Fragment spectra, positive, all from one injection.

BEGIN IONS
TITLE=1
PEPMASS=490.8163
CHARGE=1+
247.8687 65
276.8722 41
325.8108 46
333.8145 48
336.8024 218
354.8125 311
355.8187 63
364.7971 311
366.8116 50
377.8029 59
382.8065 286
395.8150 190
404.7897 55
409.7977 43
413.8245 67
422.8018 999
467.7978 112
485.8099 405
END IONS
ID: Reads as inorganic or metal-containing ion. It comes off at 6.4 min.

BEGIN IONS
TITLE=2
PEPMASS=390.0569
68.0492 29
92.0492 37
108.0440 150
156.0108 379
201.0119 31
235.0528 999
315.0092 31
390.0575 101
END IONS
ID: C17H16N3O4S2+; most likely C17H15N3O4S2 as [M+H]+. No structure assigned. Class: Benzene and substituted derivatives. It comes off at 6.5 min.
Peaks: 390.0575 C17H16N3O4S2+ precursor; 235.0528 C11H11N2O2S+; 156.0108 C6H6NO2S+; 108.0440 C6H6NO+

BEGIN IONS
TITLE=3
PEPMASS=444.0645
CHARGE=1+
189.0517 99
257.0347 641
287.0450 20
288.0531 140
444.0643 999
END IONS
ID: C18H19N3NaO5S2+; most likely C18H19N3O5S2 as [M+Na]+. No structure assigned. Class: Benzene and substituted derivatives. Another ion of the same compound would help confirm this. It comes off at 6.5 min.
Peaks: 444.0643 C18H19N3NaO5S2+ precursor; 288.0531 C12H13N2NaO3S+•

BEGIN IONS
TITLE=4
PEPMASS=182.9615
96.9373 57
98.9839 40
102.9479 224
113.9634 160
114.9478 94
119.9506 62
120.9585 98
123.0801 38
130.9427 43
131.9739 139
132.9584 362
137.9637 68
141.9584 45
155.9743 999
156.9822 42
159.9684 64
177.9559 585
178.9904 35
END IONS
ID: Reads as inorganic or metal-containing ion. It comes off at 6.5 min.

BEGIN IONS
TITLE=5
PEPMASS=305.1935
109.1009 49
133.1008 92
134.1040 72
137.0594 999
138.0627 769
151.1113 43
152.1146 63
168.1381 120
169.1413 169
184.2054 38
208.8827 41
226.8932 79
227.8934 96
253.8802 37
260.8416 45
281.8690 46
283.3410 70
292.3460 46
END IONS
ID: Ion formula C18H26NO3+; adduct and structure open. Class: Phenols. What was isolated is the M+1 isotope of that ion. It comes off at 6.5 min.

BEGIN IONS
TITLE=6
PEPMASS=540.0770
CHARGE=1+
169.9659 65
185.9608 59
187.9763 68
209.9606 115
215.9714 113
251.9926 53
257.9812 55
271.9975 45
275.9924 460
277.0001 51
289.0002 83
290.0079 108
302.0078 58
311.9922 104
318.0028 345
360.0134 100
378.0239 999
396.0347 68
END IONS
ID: Losses from the precursor: C6H10O5 to 378.0239, C12H20O10 to 215.9714. No formula scored well. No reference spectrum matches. It comes off at 6.6 min.

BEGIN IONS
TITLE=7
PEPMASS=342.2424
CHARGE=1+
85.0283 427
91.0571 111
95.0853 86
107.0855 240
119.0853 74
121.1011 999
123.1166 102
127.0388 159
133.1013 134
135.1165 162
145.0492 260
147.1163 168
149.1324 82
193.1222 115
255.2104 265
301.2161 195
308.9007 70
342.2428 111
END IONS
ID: Formula candidates: C22H32NO2+ 0.79. If C22H32NO2+: assigned ions: 301.2161 C20H29O2+, 255.2104 C19H27+, 193.1222 C12H17O2+, 149.1324 C11H17+, 147.1163 C11H15+, 135.1165 C10H15+, 133.1013 C10H13+, 123.1166 C9H15+, 121.1011 C9H13+, 119.0853 C9H11+, 107.0855 C8H11+, 95.0853 C7H11+, 85.0283 C4H5O2+. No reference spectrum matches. It comes off at 6.6 min.

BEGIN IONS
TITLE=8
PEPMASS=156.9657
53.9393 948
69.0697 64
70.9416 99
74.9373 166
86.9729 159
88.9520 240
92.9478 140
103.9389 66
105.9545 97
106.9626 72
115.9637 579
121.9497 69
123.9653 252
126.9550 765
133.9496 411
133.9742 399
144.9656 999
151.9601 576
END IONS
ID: Reads as inorganic or metal-containing ion. It comes off at 6.8 min.

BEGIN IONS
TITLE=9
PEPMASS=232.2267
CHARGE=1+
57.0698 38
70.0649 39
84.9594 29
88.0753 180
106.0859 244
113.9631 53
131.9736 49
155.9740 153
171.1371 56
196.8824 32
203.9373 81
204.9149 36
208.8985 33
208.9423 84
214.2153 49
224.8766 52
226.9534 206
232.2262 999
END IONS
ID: Ion formula C13H30NO2+; adduct and structure open. It comes off at 6.8 min.

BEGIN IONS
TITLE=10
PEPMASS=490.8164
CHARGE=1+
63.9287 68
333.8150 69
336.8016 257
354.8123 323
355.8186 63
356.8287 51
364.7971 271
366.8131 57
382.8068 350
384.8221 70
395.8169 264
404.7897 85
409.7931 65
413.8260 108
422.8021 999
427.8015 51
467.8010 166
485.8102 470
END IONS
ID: Reads as inorganic or metal-containing ion. It comes off at 6.9 min.

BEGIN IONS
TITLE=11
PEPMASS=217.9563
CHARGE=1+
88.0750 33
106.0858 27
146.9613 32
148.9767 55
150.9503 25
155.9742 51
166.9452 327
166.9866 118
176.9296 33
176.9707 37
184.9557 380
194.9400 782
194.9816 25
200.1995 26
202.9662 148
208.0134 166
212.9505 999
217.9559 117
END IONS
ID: Reads as inorganic or metal-containing ion. It comes off at 6.9 min.

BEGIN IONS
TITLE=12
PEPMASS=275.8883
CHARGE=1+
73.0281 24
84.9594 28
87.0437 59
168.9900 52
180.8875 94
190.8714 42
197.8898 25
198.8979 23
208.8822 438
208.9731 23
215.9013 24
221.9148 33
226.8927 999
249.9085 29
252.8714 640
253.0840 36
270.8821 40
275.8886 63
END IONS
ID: Reads as inorganic or metal-containing ion. It comes off at 6.9 min.

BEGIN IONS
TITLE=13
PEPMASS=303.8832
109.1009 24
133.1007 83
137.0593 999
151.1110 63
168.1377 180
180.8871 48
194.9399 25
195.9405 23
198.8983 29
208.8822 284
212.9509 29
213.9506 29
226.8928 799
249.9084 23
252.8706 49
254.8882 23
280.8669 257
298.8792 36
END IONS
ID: Reads as inorganic or metal-containing ion. A better scan would help confirm this. It comes off at 7.1 min.

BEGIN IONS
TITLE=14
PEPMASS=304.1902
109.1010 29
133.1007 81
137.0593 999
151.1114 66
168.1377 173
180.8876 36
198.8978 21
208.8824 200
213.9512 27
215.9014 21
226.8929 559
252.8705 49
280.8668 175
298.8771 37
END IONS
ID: No formula scored well. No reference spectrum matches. It comes off at 7.1 min.

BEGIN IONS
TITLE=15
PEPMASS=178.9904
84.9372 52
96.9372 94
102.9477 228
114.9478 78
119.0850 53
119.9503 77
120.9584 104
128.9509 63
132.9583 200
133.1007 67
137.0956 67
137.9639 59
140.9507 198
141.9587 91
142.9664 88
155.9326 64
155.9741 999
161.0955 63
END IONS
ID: Reads as inorganic or metal-containing ion. It comes off at 7.4 min.

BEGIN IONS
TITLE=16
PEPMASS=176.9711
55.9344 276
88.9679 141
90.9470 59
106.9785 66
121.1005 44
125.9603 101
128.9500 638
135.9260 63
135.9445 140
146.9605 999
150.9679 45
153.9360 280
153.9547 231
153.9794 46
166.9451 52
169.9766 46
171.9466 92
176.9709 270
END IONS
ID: Reads as inorganic or metal-containing ion. It comes off at 7.5 min.

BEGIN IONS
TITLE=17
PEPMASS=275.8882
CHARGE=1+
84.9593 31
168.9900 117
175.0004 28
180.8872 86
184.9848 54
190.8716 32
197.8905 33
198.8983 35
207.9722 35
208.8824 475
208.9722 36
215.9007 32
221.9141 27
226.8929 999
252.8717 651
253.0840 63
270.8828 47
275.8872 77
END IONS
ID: Reads as inorganic or metal-containing ion. It comes off at 7.5 min.

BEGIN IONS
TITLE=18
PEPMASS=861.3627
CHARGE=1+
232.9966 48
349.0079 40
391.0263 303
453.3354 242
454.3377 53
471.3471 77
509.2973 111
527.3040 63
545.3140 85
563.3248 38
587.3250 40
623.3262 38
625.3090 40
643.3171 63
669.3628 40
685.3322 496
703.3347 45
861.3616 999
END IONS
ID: Losses from the precursor: C6H8O6 to 685.3322. No formula scored well. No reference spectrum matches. It comes off at 7.9 min.

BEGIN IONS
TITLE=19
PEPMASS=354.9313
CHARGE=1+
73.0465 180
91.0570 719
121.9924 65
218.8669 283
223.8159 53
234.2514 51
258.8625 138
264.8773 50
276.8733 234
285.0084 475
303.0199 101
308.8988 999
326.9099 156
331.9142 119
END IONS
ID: Reads as inorganic or metal-containing ion. It comes off at 8.1 min.

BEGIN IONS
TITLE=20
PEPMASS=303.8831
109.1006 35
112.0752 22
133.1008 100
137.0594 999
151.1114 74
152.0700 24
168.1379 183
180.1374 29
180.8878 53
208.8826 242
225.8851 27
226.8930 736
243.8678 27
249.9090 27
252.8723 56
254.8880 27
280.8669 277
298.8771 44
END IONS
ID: Reads as inorganic or metal-containing ion. A better scan would help confirm this. It comes off at 8.2 min.

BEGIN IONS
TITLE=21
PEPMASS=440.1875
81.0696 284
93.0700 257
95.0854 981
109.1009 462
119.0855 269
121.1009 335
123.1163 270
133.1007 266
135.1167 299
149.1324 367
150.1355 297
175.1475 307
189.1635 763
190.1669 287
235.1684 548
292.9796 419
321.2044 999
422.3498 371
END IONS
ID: Formula candidates: C25H30NO4S+ 0.08. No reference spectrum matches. It comes off at 8.2 min.

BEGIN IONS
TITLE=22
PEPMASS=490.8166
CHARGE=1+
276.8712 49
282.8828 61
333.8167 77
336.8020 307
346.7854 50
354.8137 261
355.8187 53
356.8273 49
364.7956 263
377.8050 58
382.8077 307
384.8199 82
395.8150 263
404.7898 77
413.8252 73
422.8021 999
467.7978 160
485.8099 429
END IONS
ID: Reads as inorganic or metal-containing ion. It comes off at 8.2 min.

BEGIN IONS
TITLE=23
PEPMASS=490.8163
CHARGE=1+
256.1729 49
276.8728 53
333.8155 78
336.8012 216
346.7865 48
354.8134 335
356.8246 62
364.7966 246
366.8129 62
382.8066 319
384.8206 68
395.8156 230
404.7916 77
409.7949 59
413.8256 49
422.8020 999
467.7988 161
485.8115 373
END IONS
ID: Reads as inorganic or metal-containing ion. It comes off at 8.6 min.

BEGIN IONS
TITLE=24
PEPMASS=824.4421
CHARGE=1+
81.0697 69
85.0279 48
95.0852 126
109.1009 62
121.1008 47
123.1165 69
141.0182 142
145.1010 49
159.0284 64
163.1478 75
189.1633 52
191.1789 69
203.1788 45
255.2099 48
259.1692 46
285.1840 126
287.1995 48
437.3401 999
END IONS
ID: [M+NH4]+ of C42H62O15; a weak lead is Licorice saponin C2, CC1(C(=O)O)CCC2(C)CCC3(C)C(=C2C1)C=CC1C2(C)CCC(OC4OC(C(=O)O)C(O)C(O)C4OC4OC(C(=O)O)C(O)C(O)C4O)C(C)(C)C2CCC13C or something close to it. It comes off at 8.8 min.
Peaks: 437.3401 C30H45O2+; 287.1995 C19H27O2+; 285.1840 C19H25O2+; 259.1692 C17H23O2+; 255.2099 C19H27+; 203.1788 C15H23+; 191.1789 C14H23+; 189.1633 C14H21+; 163.1478 C12H19+; 159.0284 C6H7O5+; 145.1010 C11H13+; 141.0182 C6H5O4+; 123.1165 C9H15+; 121.1008 C9H13+; 109.1009 C8H13+; 95.0852 C7H11+; 85.0279 C4H5O2+; 81.0697 C6H9+
Candidates for C42H62O15 [M+NH4]+, with the chance of each: Licorice saponin C2, CC1(C(=O)O)CCC2(C)CCC3(C)C(=C2C1)C=CC1C2(C)CCC(OC4OC(C(=O)O)C(O)C(O)C4OC4OC(C(=O)O)C(O)C(O)C4O)C(C)(C)C2CCC13C (0.24); CC1(CO)CC2=C3C=CC4C5(C)CCC(OC6OC(C(=O)O)C(O)C(O)C6OC6OC(C(=O)O)C(O)C(O)C6O)C(C)(C)C5CCC4(C)C3(C)CCC2(C)CC1=O (0.04); CC1(C(=O)O)CCC2(C)CCC3(C)C(=C2C1)C=CC1C2(C)CC(OC4OC(C(=O)O)C(O)C(O)C4OC4OC(C(=O)O)C(O)C(O)C4O)CC(C)(C)C2CCC13C (0.04); Uralsaponin W, CC1(C=O)CCC2(C)CCC3(C)C(=CC(=O)C4C5(C)CCC(OC6OC(C(=O)O)C(O)C(O)C6OC6OC(C(=O)O)C(O)C(O)C6O)C(C)(C)C5CCC43C)C2C1 (0.03); other (0.65)

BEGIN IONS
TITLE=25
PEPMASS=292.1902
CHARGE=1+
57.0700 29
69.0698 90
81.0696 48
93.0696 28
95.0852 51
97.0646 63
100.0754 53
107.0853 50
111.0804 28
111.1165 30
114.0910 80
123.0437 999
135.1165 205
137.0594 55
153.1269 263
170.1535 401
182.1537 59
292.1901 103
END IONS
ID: [M+H]+ of C17H25NO3; a weak lead is N-[(3,4-dihydroxyphenyl)methyl]-8-methylnon-6-enamide, CC(C)C=CCCCCC(=O)NCc1ccc(O)c(O)c1 or something close to it. It comes off at 9.0 min.
Peaks: 292.1901 C17H26NO3+ precursor; 182.1537 C11H20NO+; 170.1535 C10H20NO+; 153.1269 C10H17O+; 137.0594 C8H9O2+; 135.1165 C10H15+; 123.0437 C7H7O2+; 114.0910 C6H12NO+; 107.0853 C8H11+; 100.0754 C5H10NO+; 97.0646 C6H9O+; 95.0852 C7H11+; 81.0696 C6H9+; 69.0698 C5H9+
Candidates for C17H25NO3 [M+H]+, with the chance of each: N-[(3,4-dihydroxyphenyl)methyl]-8-methylnon-6-enamide, CC(C)C=CCCCCC(=O)NCc1ccc(O)c(O)c1 (0.49); other (0.51)

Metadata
Run type: pooled QC
Method: laboratory 16
Title: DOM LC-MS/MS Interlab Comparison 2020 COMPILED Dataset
